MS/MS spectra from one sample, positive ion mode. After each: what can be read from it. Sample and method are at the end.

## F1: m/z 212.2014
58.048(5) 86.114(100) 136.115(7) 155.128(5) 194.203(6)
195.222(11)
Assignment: Ion formula probably C13H26NO+. Some main peaks are unassigned, so the spectrum may be mixed. Observed at 1567 s.

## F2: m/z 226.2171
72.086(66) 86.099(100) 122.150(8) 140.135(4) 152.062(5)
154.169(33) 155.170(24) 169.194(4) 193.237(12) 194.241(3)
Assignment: Ion formula probably C14H28NO+. This scan alone may not settle the call. Some main peaks are unassigned, so the spectrum may be mixed. Observed at 1568 s.

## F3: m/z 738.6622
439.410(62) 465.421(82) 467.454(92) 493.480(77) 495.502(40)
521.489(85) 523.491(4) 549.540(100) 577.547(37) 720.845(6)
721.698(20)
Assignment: Ion formula probably C45H88NO6+. Observed at 1569 s.

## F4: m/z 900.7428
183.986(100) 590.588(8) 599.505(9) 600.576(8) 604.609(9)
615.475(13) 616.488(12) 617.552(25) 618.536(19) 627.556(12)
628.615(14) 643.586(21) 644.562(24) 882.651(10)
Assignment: Ion formula C52H103NO8P+; adduct and structure open. This scan alone may not settle the call. Observed at 1570 s.

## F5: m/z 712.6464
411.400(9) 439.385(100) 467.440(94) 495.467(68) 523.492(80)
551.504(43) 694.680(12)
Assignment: Ion formula C43H86NO6+; adduct and structure open. Observed at 1570 s.

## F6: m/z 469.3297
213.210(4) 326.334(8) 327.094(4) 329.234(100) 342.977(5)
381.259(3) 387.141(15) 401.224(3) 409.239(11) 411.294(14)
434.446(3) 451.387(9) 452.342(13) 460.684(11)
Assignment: Ion formula probably C28H46NaO4+. This scan alone may not settle the call. Some main peaks are unassigned, so the spectrum may be mixed. Observed at 1572 s.

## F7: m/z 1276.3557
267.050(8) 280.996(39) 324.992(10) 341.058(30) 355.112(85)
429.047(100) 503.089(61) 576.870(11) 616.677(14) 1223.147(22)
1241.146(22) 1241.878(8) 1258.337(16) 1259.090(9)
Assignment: Likely siloxane background ion. This scan alone may not settle the call. Estimated probability 0.93. Observed at 1582 s.

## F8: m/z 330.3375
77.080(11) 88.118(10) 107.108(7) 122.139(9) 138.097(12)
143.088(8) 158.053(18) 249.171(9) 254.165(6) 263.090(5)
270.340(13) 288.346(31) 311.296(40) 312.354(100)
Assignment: Ion formula probably C20H44NO2+. Some main peaks are unassigned, so the spectrum may be mixed. Observed at 1583 s.

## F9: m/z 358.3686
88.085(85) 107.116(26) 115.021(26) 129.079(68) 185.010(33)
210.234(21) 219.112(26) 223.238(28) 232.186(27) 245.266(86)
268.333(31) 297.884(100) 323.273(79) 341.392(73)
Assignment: Ion formula probably C22H48NO2+. Observed at 1587 s.

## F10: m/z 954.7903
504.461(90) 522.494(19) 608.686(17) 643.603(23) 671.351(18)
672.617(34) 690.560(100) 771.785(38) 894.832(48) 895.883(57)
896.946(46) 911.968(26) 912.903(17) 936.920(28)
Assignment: Ion formula probably C56H109NO8P+. This ion alone may not settle the call. Observed at 1590 s.

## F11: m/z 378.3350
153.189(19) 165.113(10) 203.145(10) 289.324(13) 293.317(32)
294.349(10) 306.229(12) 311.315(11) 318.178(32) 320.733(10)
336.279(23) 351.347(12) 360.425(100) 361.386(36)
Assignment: Ion formula probably C22H45NNaO2+. This ion alone may not settle the call. Some main peaks are unassigned, so the spectrum may be mixed. Observed at 1591 s.

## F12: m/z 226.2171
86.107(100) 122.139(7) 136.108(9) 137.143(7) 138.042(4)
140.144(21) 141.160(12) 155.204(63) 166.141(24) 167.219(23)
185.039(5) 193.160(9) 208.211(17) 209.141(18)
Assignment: Ion formula probably C14H28NO+. Some main peaks are unassigned, so the spectrum may be mixed. Observed at 1593 s.

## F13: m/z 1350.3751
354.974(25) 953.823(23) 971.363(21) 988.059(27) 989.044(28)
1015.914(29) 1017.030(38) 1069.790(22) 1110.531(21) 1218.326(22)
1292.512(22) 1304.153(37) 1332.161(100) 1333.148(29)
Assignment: Likely siloxane background ion. This scan alone may not settle the call. Estimated probability 0.93. Observed at 1598 s.

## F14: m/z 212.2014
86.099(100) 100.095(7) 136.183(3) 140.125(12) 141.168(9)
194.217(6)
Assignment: Ion formula probably C13H26NO+. Some main peaks are unassigned, so the spectrum may be mixed. Observed at 1602 s.

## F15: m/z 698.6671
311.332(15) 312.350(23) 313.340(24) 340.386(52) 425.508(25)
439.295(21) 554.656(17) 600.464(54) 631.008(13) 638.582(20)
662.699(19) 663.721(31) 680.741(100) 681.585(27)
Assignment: Ion formula probably C43H88NO5+. This scan alone may not settle the call. Observed at 1602 s.

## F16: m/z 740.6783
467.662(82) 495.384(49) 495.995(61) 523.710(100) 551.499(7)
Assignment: Ion formula probably C45H90NO6+. Some main peaks are unassigned, so the spectrum may be mixed. Observed at 1603 s.

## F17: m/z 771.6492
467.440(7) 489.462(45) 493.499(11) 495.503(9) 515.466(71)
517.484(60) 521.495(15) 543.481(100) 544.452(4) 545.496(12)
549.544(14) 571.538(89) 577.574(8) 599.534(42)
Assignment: Ion formula C47H88NaO6+; adduct and structure open. This ion alone may not settle the call. Observed at 1606 s.

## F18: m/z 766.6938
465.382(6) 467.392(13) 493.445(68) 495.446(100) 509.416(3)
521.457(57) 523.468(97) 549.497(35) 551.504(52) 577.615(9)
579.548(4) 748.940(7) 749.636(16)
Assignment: Ion formula C47H92NO6+; adduct and structure open. Observed at 1614 s.

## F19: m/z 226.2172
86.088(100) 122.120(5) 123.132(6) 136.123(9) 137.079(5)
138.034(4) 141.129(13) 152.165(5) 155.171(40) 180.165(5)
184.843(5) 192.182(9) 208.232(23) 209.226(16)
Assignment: Ion formula probably C14H28NO+. This scan alone may not settle the call. Some main peaks are unassigned, so the spectrum may be mixed. Observed at 1619 s.

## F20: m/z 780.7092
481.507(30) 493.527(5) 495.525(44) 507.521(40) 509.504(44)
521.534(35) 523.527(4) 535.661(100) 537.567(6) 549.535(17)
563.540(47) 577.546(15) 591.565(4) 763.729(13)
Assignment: Ion formula probably C48H94NO6+. Observed at 1621 s.

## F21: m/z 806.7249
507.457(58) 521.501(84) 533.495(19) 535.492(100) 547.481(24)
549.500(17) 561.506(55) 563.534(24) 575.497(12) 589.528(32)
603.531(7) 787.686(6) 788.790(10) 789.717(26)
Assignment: Ion formula probably C50H96NO6+. Observed at 1623 s.

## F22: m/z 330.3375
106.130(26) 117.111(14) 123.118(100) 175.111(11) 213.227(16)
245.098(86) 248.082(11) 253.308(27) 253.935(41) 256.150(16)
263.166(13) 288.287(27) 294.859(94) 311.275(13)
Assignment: Ion formula C20H44NO2+; adduct and structure open. Some main peaks are unassigned, so the spectrum may be mixed. Observed at 1627 s.

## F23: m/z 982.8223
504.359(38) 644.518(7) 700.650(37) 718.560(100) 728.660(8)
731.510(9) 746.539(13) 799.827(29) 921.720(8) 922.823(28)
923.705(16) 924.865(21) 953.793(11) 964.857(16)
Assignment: Ion formula C58H113NO8P+; adduct and structure open. This ion alone may not settle the call. Observed at 1628 s.

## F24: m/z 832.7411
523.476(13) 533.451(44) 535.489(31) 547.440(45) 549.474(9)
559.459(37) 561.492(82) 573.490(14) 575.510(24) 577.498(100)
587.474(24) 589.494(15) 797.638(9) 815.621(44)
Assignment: Ion formula C52H98NO6+; adduct and structure open. Observed at 1629 s.

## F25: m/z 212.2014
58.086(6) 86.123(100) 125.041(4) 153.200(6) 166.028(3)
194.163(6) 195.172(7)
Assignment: Ion formula probably C13H26NO+. This scan alone may not settle the call. Some main peaks are unassigned, so the spectrum may be mixed. Observed at 1630 s.

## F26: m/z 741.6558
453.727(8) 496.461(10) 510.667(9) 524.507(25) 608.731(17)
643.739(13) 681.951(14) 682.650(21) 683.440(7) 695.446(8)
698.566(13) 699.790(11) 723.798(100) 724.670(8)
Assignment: Ion formula probably C44H89N2O4S+. This ion alone may not settle the call. Observed at 1632 s.

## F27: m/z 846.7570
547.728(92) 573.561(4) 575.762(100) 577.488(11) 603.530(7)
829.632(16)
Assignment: Ion formula probably C53H100NO6+. This scan alone may not settle the call. Some main peaks are unassigned, so the spectrum may be mixed. Observed at 1637 s.

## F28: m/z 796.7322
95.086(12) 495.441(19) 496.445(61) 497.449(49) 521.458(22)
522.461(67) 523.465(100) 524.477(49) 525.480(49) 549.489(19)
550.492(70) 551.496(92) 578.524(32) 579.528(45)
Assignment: Low-mass fragments fit 95.086 C7H11+. Formula: undetermined. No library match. Observed at 1639 s.

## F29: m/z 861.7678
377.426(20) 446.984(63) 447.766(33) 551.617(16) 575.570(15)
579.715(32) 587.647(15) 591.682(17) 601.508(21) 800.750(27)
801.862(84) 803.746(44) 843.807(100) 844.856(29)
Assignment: Ion formula probably C53H101N2O6+. This ion alone may not settle the call. Observed at 1639 s.

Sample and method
Source: Homo sapiens
Acquired on: LTQ Orbitrap Velos
Strain: HEK293T
Time: 48 h
Treatment: viral protein orf9c plasmid
Material: cells
Title: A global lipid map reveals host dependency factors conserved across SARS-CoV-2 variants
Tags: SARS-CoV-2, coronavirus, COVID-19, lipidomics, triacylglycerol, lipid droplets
